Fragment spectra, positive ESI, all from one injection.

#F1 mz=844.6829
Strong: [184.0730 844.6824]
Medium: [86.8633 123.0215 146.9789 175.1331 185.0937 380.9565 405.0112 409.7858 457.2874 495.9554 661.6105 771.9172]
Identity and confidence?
Tentative composition C48H95NO8P+. A better scan would help confirm this. It comes off at 8.8 min.

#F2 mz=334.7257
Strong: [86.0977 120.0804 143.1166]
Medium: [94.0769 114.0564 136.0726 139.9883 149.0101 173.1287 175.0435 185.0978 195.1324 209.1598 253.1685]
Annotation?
Small ions: 120.0804 C8H10N+. No formula scored well. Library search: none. It comes off at 3.7 min.

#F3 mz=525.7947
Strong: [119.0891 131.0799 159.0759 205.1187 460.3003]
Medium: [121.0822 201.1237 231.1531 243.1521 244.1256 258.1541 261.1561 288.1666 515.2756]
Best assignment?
Small ions: 159.0759 C6H11N2O3+. No formula scored well. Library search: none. It comes off at 4.2 min.

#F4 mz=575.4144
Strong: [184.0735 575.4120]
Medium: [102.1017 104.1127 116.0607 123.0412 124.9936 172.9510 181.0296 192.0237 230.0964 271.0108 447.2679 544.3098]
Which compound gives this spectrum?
Small ions: 102.1017 C4H12N3+. No formula scored well. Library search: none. It comes off at 7.8 min.

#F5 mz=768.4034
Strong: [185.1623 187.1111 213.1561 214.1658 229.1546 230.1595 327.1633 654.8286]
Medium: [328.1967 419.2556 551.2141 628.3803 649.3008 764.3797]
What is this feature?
No formula scored well. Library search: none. It comes off at 3.8 min.

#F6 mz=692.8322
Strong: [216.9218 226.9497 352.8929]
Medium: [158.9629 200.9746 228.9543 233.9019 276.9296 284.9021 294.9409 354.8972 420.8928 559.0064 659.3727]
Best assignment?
Reads as inorganic or metal-containing ion. It comes off at 13.2 min.

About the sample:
Species: Mus musculus
Mass spectrometer: maXis
Study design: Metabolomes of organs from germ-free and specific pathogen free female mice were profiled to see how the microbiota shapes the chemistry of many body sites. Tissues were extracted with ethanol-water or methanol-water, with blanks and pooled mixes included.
Genotype: specific pathogen free
Method: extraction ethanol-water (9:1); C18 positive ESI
Health: healthy
Sex: female
Extract: ethanol-water (9:1)
Dataset: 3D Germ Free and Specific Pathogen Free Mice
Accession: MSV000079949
